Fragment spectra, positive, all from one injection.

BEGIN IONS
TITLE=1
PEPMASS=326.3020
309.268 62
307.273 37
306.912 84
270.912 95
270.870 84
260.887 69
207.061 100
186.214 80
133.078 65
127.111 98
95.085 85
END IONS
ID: Tentative composition C20H40NO2+. A better scan would help confirm this. Observed at 6.9 min.

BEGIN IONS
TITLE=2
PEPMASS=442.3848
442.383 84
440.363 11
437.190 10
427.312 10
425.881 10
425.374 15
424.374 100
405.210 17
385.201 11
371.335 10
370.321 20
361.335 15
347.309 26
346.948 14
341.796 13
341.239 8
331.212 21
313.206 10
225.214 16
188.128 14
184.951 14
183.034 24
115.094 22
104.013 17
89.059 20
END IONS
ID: Mass differences fit H2O to 424.374. Tentative formulas, best first: C26H52NO4+, score 0.57. If right, neutral C26H51NO4, [M+H]+. Assuming C26H52NO4+: peaks explained: 424.374 C26H50NO3+, 371.335 C26H43O+, 188.128 C9H18NO3+. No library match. Observed at 7.1 min.

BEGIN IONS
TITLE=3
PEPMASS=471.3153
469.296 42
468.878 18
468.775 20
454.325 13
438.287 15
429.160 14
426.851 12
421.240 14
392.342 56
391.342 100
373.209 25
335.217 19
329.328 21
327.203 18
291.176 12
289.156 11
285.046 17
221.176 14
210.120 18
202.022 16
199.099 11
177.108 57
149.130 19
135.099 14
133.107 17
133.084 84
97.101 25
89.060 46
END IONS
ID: By mass alone: 97.101 C7H13+, 89.060 C4H9O2+. Formula: undetermined. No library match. Observed at 7.1 min.

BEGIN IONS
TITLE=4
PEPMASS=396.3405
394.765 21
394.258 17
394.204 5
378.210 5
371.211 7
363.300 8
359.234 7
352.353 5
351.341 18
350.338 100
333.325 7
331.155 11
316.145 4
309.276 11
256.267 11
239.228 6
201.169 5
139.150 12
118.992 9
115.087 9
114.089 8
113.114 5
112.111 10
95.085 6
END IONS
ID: Mass differences fit CH2O2 to 350.338. By mass alone: 139.150 C10H19+, 115.087 C5H11N2O+, 112.111 C7H14N+. Formula: undetermined. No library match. Observed at 7.2 min.

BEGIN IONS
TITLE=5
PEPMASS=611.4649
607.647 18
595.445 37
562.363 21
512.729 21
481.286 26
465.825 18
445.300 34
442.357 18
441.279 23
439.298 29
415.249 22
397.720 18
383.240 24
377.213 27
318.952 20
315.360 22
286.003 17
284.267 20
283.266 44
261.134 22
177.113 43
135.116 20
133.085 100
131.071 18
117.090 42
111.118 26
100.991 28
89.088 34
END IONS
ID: By mass alone: 111.118 C8H15+. Tentative formulas, best first: C34H63N2O7+, score 0.12. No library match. Observed at 7.3 min.

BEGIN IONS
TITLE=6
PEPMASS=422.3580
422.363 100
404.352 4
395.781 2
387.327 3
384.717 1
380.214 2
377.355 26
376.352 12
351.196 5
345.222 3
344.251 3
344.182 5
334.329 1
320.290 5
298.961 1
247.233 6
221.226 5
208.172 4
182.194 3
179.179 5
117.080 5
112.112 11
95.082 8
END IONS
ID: Mass differences fit CH2O2 to 376.352. By mass alone: 112.112 C7H14N+. Formula: undetermined. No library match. Observed at 7.3 min.

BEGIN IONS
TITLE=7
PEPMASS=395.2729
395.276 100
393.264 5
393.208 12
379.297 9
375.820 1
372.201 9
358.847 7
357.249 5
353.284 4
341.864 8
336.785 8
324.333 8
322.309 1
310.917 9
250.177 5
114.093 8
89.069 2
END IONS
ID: Composition C21H40NaO5+; not identified further. This ion alone may not settle the call. Observed at 7.5 min.

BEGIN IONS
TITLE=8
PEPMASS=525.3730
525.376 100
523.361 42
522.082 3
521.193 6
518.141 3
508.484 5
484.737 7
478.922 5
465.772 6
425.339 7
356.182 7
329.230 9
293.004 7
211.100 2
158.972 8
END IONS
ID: Composition C28H54NaO7+; not identified further. A better scan would help confirm this. Observed at 7.7 min.

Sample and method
Organism: Homo sapiens
Acquired on: maXis
Run details: clinical group: healthy; extract: ethanol-water 1:1; method: C18 reverse phase, ESI positive, maXis; material: facial skin swab
Dataset: Shiseido skin samples
MassIVE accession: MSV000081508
